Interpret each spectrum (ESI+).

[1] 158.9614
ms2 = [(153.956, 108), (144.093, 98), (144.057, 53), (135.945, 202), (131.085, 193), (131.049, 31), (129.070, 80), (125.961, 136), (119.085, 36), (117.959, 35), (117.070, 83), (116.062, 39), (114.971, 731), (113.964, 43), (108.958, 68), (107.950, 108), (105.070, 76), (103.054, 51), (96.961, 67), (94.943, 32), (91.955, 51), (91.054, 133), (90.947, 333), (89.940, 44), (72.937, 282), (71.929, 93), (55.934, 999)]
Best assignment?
Likely inorganic or metal-containing ion. Estimated probability 0.80. Observed at 360 s.

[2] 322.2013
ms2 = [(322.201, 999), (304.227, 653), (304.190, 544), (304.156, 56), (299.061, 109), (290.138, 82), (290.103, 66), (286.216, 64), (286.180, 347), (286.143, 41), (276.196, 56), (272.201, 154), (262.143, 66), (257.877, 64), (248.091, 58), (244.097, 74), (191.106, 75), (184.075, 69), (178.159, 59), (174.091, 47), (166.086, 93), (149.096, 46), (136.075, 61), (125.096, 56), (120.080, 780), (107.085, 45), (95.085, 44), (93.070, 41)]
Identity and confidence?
C18H28NO4+; most likely C18H27NO4 as [M+H]+. No structure assigned. Estimated probability 0.81. Observed at 362 s.
Fragment ions: 322.201 C18H28NO4+ (precursor) | 304.190 C18H26NO3+ | 286.180 C18H24NO2+ | 276.196 C17H26NO2+ | 262.143 C15H20NO3+ | 191.106 C12H15O2+ | 178.159 C12H20N+ | 174.091 C11H12NO+ | 166.086 C9H12NO2+ | 149.096 C10H13O+ | 136.075 C8H10NO+ | 125.096 C8H13O+ | 120.080 C8H10N+ | 107.085 C8H11+ | 95.085 C7H11+ | 93.070 C7H9+

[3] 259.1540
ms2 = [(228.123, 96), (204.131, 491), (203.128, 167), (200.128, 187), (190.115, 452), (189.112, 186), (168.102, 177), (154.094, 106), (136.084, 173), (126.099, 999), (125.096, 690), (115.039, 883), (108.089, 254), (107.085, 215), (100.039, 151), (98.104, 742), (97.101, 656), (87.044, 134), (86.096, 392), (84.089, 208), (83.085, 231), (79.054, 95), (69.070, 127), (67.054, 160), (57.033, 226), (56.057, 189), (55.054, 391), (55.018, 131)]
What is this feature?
Neutral losses: C6H10O5 to 97.101. Small ions: 125.096 C8H13O+, 115.039 C5H7O3+, 107.085 C8H11+, 97.101 C7H13+, 87.044 C4H7O2+, 86.096 C5H12N+, 83.085 C6H11+, 79.054 C6H7+, 69.070 C5H9+, 67.054 C5H7+, 57.033 C3H5O+, 55.054 C4H7+, 55.018 C3H3O+. No confident formula. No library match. Observed at 368 s.

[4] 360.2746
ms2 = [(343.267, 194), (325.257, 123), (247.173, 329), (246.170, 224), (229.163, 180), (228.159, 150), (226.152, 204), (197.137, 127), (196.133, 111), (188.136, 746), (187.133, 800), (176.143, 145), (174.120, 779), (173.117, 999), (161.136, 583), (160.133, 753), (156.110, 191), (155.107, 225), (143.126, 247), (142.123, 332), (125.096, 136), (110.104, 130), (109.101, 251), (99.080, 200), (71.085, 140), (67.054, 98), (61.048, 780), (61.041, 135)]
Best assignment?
Ion formula probably C19H38NO5+. Some main peaks are unassigned, so the spectrum may be mixed. Observed at 376 s.

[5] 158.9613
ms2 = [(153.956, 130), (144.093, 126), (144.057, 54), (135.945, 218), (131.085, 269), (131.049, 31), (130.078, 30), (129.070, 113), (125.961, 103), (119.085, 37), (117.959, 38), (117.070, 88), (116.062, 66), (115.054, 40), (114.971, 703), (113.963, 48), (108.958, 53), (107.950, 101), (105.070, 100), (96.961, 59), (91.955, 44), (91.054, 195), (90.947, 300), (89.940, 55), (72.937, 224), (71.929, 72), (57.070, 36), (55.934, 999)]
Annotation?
Likely inorganic or metal-containing ion. Estimated probability 0.80. Observed at 376 s.

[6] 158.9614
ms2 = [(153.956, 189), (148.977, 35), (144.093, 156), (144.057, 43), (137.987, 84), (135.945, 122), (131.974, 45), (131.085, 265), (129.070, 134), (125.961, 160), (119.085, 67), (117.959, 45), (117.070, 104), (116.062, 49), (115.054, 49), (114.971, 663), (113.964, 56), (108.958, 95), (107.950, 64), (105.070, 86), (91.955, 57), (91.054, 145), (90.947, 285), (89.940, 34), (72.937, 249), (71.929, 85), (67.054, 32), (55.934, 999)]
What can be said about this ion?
Likely inorganic or metal-containing ion. Estimated probability 0.80. Observed at 382 s.

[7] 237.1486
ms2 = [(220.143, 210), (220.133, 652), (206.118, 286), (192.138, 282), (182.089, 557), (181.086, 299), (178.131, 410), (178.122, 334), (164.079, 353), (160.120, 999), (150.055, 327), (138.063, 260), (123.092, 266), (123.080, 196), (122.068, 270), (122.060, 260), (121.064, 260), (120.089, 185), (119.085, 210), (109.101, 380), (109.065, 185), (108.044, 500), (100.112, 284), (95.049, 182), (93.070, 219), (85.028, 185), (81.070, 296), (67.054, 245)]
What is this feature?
C14H21O3+; most likely C14H20O3 as [M+H]+. No structure assigned. Some main peaks are unassigned, so the spectrum may be mixed. Observed at 383 s.

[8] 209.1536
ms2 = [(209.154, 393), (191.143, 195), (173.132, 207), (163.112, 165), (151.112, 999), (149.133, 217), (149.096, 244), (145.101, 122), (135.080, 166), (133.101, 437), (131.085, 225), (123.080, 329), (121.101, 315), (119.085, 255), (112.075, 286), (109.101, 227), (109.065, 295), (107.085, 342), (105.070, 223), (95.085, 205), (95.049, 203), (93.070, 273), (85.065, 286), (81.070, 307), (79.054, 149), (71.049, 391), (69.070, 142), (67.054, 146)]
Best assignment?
C13H21O2+; most likely C13H20O2 as [M+H]+. No structure assigned. Estimated probability 0.81. Observed at 386 s.
Candidates for C13H20O2 [M+H]+, with the chance of each: CC(=O)C=CC12OC1(C)CCCC2(C)C 7% | CC(=O)C=CC1C(C)=CC(O)CC1(C)C 4% | CC(=O)C=CC1C(C)=CCC(O)C1(C)C 3% | not listed 86%
Fragment ions: 209.154 C13H21O2+ (precursor) | 191.143 C13H19O+ | 173.132 C13H17+ | 163.112 C11H15O+ | 151.112 C10H15O+ | 149.133 C11H17+ | 149.096 C10H13O+ | 145.101 C11H13+ | 135.080 C9H11O+ | 133.101 C10H13+ | 131.085 C10H11+ | 123.080 C8H11O+ | 121.101 C9H13+ | 119.085 C9H11+ | 109.101 C8H13+ | 109.065 C7H9O+ | 107.085 C8H11+ | 105.070 C8H9+ | 95.085 C7H11+ | 95.049 C6H7O+ | 93.070 C7H9+ | 85.065 C5H9O+ | 81.070 C6H9+ | 79.054 C6H7+ | 71.049 C4H7O+ | 69.070 C5H9+ | 67.054 C5H7+

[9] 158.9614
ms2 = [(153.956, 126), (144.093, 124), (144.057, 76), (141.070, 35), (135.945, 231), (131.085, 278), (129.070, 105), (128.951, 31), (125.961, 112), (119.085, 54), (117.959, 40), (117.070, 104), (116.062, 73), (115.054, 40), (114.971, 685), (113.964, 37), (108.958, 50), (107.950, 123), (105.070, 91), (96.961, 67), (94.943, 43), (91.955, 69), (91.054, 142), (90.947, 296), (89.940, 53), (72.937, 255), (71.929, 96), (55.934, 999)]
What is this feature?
Likely inorganic or metal-containing ion. Estimated probability 0.80. Observed at 389 s.

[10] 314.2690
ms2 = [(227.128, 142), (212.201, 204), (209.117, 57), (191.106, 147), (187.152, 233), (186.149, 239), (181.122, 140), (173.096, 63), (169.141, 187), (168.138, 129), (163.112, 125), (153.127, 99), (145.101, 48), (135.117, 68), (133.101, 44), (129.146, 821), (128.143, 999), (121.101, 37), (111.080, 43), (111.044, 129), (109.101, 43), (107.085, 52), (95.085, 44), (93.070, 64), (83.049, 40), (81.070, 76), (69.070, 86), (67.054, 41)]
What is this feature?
Ion formula probably C18H36NO3+. Estimated probability 0.65. Observed at 394 s.
Fragment ions: 212.201 C13H26NO+ | 186.149 C10H20NO2+ | 168.138 C10H18NO+ | 163.112 C11H15O+ | 153.127 C10H17O+ | 145.101 C11H13+ | 135.117 C10H15+ | 133.101 C10H13+ | 128.143 C8H18N+ | 111.080 C7H11O+ | 111.044 C6H7O2+ | 109.101 C8H13+ | 107.085 C8H11+ | 95.085 C7H11+ | 93.070 C7H9+ | 81.070 C6H9+ | 69.070 C5H9+ | 67.054 C5H7+

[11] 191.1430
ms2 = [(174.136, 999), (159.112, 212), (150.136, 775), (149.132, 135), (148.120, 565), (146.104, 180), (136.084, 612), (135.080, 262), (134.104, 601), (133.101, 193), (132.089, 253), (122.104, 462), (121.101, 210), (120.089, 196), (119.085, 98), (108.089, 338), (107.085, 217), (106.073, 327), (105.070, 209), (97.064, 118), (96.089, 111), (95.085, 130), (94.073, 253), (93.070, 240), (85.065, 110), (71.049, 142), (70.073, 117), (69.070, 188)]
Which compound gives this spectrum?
The ion is C13H19O+. This scan alone may not settle the call. Some main peaks are unassigned, so the spectrum may be mixed. Observed at 398 s.

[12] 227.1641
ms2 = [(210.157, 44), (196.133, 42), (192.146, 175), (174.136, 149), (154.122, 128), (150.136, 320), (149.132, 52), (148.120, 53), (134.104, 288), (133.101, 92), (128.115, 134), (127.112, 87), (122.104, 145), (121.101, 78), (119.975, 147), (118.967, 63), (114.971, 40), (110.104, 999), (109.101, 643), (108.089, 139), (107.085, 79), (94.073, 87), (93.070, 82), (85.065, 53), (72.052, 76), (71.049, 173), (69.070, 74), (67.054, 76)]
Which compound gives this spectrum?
Ion formula probably C13H23O3+. Some main peaks are unassigned, so the spectrum may be mixed. Observed at 399 s.

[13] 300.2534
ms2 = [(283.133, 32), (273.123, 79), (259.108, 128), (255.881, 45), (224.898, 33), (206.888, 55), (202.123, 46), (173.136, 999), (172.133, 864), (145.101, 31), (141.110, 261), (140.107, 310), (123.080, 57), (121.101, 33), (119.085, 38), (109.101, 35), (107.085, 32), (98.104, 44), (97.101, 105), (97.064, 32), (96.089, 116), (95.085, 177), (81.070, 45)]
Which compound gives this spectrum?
The ion is C17H34NO3+. This scan alone may not settle the call. Some main peaks are unassigned, so the spectrum may be mixed. Observed at 401 s.

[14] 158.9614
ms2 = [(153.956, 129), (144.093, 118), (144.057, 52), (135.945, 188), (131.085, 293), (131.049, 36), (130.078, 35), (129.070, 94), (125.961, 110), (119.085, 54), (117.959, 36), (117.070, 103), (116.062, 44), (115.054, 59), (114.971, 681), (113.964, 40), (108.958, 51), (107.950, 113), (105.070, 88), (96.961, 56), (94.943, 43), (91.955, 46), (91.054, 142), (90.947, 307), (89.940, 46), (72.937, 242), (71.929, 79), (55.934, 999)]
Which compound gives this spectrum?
Likely inorganic or metal-containing ion. Estimated probability 0.80. Observed at 401 s.

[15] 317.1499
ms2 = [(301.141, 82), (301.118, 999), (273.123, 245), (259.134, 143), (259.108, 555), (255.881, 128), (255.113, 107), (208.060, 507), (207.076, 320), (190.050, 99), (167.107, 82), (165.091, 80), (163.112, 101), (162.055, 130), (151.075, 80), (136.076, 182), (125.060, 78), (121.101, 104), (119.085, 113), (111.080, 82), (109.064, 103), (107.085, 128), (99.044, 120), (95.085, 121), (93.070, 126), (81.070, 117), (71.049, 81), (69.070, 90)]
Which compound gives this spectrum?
C17H21N2O4+; most likely C17H20N2O4 as [M+H]+. No structure assigned. This scan alone may not settle the call. Estimated probability 0.78. Observed at 402 s.
Fragment ions: 301.118 C16H17N2O4+ | 273.123 C15H17N2O3+ | 259.108 C14H15N2O3+ | 255.113 C15H15N2O2+ | 208.060 C10H10NO4+ | 207.076 C10H11N2O3+ | 190.050 C10H8NO3+ | 167.107 C10H15O2+ | 165.091 C10H13O2+ | 163.112 C11H15O+ | 162.055 C9H8NO2+ | 151.075 C9H11O2+ | 136.076 C8H10NO+ | 125.060 C7H9O2+ | 121.101 C9H13+ | 119.085 C9H11+ | 111.080 C7H11O+ | 109.064 C7H9O+ | 107.085 C8H11+ | 99.044 C5H7O2+ | 95.085 C7H11+ | 93.070 C7H9+ | 81.070 C6H9+ | 71.049 C4H7O+ | 69.070 C5H9+

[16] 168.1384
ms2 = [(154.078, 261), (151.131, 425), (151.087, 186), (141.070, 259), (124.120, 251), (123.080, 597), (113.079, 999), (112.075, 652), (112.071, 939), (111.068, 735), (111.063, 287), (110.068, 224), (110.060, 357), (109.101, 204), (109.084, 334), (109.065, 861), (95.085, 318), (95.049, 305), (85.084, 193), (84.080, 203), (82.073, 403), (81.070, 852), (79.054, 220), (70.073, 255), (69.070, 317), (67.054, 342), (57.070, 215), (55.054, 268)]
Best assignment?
C10H18NO+; most likely C10H17NO as [M+H]+. No structure assigned. Estimated probability 0.78. Observed at 404 s.
Fragment ions: 123.080 C8H11O+ | 112.075 C6H10NO+ | 110.060 C6H8NO+ | 109.101 C8H13+ | 109.065 C7H9O+ | 95.085 C7H11+ | 95.049 C6H7O+ | 84.080 C5H10N+ | 81.070 C6H9+ | 79.054 C6H7+ | 69.070 C5H9+ | 67.054 C5H7+ | 57.070 C4H9+ | 55.054 C4H7+

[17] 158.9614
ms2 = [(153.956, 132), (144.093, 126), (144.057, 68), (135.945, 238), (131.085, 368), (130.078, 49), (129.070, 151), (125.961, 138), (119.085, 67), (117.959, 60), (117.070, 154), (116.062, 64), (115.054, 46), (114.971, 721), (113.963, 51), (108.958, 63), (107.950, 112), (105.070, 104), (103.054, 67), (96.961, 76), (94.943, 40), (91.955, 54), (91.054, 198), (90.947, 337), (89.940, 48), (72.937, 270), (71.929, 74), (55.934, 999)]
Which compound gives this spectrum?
Likely inorganic or metal-containing ion. Estimated probability 0.80. Observed at 408 s.

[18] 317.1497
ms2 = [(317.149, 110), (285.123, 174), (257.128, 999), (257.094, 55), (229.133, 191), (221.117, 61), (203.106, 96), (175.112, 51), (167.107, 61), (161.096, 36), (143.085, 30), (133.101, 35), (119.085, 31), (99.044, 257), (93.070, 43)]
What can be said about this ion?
C17H21N2O4+; most likely C17H20N2O4 as [M+H]+. No structure assigned. Estimated probability 0.85. Observed at 409 s.
Fragment ions: 317.149 C17H21N2O4+ (precursor) | 285.123 C16H17N2O3+ | 257.128 C15H17N2O2+ | 229.133 C14H17N2O+ | 221.117 C13H17O3+ | 203.106 C13H15O2+ | 175.112 C12H15O+ | 167.107 C10H15O2+ | 99.044 C5H7O2+ | 93.070 C7H9+

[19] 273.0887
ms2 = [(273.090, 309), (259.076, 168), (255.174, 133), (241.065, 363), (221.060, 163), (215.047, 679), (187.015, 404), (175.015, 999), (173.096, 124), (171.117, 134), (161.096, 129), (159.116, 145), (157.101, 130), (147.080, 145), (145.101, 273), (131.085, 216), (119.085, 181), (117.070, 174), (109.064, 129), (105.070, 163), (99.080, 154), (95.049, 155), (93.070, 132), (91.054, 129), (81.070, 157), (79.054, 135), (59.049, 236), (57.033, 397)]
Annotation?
Ion formula probably C14H18KO3+. This ion alone may not settle the call. Estimated probability 0.65. Observed at 410 s.
Fragment ions: 273.090 C14H18KO3+ (precursor) | 215.047 C11H12KO2+ | 187.015 C9H8KO2+ | 175.015 C8H8KO2+ | 173.096 C12H13O+ | 171.117 C13H15+ | 161.096 C11H13O+ | 159.116 C12H15+ | 157.101 C12H13+ | 147.080 C10H11O+ | 145.101 C11H13+ | 131.085 C10H11+ | 119.085 C9H11+ | 117.070 C9H9+ | 109.064 C7H9O+ | 105.070 C8H9+ | 99.080 C6H11O+ | 95.049 C6H7O+ | 93.070 C7H9+ | 91.054 C7H7+ | 81.070 C6H9+ | 79.054 C6H7+ | 59.049 C3H7O+ | 57.033 C3H5O+

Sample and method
MS platform: Orbitrap Fusion Lumos
Method: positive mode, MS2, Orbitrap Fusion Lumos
Material: algal extract
Project: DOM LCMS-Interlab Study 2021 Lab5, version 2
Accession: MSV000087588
